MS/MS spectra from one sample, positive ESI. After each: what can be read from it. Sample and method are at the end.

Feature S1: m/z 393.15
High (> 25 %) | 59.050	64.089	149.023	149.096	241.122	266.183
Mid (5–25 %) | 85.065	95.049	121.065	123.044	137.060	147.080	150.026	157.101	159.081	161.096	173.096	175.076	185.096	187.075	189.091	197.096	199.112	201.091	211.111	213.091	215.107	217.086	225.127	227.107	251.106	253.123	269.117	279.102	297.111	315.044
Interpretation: Fragments with one fitting formula: 157.101 C12H13+, 149.096 C10H13O+, 123.044 C7H7O2+, 121.065 C8H9O+, 95.049 C6H7O+, 85.065 C5H9O+, 59.050 C3H7O+. No formula scored well. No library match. Retention time: 93 s.

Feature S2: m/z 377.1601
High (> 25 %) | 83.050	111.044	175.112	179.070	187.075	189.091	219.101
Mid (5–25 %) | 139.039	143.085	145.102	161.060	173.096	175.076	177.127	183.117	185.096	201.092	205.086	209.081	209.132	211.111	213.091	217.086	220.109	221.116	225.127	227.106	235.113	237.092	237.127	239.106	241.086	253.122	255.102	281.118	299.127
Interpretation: Fragments with one fitting formula: 145.102 C11H13+, 143.085 C11H11+, 139.039 C7H7O3+, 111.044 C6H7O2+, 83.050 C5H7O+. No formula scored well. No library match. Retention time: 90 s.

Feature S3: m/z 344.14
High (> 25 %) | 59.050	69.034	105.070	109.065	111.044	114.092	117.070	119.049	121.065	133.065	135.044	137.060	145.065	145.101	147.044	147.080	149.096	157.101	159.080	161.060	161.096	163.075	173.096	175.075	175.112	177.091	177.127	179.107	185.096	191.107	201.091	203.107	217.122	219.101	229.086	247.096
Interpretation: Fragments with one fitting formula: 157.101 C12H13+, 149.096 C10H13O+, 145.101 C11H13+, 121.065 C8H9O+, 117.070 C9H9+, 114.092 C6H12NO+, 111.044 C6H7O2+, 109.065 C7H9O+, 105.070 C8H9+, 69.034 C4H5O+. No formula scored well. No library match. Retention time: 102 s.

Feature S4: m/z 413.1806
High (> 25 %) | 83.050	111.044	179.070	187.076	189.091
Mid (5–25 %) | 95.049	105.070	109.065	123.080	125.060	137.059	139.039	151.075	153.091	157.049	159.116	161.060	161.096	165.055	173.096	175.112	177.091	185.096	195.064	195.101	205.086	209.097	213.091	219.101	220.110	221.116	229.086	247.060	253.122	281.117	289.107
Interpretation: Fragments with one fitting formula: 139.039 C7H7O3+, 125.060 C7H9O2+, 123.080 C8H11O+, 111.044 C6H7O2+, 109.065 C7H9O+, 105.070 C8H9+, 95.049 C6H7O+, 83.050 C5H7O+. No formula scored well. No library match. Retention time: 90 s.

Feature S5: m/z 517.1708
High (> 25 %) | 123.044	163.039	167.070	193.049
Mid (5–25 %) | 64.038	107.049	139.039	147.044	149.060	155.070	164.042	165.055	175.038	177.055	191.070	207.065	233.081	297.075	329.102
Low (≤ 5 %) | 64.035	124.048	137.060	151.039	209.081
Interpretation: Fragments with one fitting formula: 155.070 C8H11O3+, 139.039 C7H7O3+, 123.044 C7H7O2+, 107.049 C7H7O+. No formula scored well. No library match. Retention time: 97 s.

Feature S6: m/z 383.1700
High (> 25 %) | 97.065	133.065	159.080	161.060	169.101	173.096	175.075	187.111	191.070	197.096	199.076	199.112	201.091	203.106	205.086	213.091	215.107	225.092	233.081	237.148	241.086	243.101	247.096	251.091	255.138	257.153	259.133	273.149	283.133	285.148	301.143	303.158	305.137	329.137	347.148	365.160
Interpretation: Fragments with one fitting formula: 169.101 C13H13+, 97.065 C6H9O+. No formula scored well. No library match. Retention time: 93 s.

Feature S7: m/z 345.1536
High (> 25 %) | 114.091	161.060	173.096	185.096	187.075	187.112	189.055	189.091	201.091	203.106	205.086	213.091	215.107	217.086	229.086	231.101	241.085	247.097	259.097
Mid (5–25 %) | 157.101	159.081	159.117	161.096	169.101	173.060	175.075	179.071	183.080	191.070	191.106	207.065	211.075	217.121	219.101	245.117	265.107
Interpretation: Fragments with one fitting formula: 169.101 C13H13+, 159.117 C12H15+, 157.101 C12H13+, 114.091 C6H12NO+. No formula scored well. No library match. Retention time: 94 s.

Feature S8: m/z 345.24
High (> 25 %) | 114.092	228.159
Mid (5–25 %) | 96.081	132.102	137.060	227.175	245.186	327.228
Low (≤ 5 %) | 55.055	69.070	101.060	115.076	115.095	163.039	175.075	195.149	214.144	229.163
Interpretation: Fragments with one fitting formula: 132.102 C6H14NO2+, 114.092 C6H12NO+, 96.081 C6H10N+. No formula scored well. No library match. Retention time: 103 s.

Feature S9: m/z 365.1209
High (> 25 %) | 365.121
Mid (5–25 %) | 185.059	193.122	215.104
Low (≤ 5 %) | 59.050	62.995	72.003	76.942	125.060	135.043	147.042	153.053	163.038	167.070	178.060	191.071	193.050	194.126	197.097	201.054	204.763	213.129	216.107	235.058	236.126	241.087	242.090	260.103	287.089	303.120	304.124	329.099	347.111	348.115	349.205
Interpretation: Fragments with one fitting formula: 125.060 C7H9O2+. No formula scored well. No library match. Retention time: 103 s.

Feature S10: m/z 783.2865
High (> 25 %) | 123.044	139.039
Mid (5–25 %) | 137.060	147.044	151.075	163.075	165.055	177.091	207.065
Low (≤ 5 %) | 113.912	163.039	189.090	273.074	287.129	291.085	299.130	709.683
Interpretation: Fragments with one fitting formula: 139.039 C7H7O3+, 123.044 C7H7O2+. No formula scored well. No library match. Retention time: 103 s.

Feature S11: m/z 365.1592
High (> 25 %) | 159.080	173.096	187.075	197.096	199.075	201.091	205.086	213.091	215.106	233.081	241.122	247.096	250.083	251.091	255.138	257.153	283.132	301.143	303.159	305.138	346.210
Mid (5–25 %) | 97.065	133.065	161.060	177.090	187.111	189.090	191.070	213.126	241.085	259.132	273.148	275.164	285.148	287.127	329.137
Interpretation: Fragments with one fitting formula: 97.065 C6H9O+. No formula scored well. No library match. Retention time: 94 s.

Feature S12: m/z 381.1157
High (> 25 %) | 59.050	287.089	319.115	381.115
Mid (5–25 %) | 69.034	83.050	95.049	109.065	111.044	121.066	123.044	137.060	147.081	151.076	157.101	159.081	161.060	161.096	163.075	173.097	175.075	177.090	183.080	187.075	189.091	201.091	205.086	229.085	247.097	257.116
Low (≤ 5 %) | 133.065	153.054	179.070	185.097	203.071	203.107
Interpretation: Fragments with one fitting formula: 157.101 C12H13+, 151.076 C9H11O2+, 123.044 C7H7O2+, 111.044 C6H7O2+, 109.065 C7H9O+, 95.049 C6H7O+, 83.050 C5H7O+, 69.034 C4H5O+. No formula scored well. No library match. Retention time: 91 s.

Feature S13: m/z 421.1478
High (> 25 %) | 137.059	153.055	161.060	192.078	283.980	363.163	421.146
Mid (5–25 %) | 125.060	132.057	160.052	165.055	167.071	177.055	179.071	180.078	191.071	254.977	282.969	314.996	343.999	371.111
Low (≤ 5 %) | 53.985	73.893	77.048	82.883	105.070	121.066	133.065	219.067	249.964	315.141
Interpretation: Fragments with one fitting formula: 167.071 C9H11O3+, 153.055 C8H9O3+, 125.060 C7H9O2+, 105.070 C8H9+. No formula scored well. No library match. Retention time: 97 s.

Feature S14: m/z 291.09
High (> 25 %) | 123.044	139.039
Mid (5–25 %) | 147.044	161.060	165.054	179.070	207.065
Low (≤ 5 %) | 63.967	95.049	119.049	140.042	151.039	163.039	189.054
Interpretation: Fragments with one fitting formula: 139.039 C7H7O3+, 123.044 C7H7O2+. No formula scored well. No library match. Retention time: 91 s.

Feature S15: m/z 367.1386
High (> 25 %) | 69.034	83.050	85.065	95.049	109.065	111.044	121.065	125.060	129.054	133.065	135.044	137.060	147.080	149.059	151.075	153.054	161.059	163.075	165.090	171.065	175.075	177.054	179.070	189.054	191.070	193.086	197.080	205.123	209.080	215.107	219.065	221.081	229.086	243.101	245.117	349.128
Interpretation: Fragments with one fitting formula: 129.054 C6H9O3+, 125.060 C7H9O2+, 121.065 C8H9O+, 111.044 C6H7O2+, 109.065 C7H9O+, 95.049 C6H7O+, 85.065 C5H9O+, 83.050 C5H7O+, 69.034 C4H5O+. No formula scored well. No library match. Retention time: 99 s.

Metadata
Species: Euphorbiaceae
Acquired on: Q-Exactive Plus
Preparation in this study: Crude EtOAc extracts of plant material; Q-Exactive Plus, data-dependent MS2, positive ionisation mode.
Run details: setting: New Caledonia; extract: ethyl acetate; material: plant crude extract; method: Q-Exactive Plus, ddMS2, positive mode
Title: New Caledonian Euphorbiaceae part1
Tags: euphorbiaceae, new-caledonia
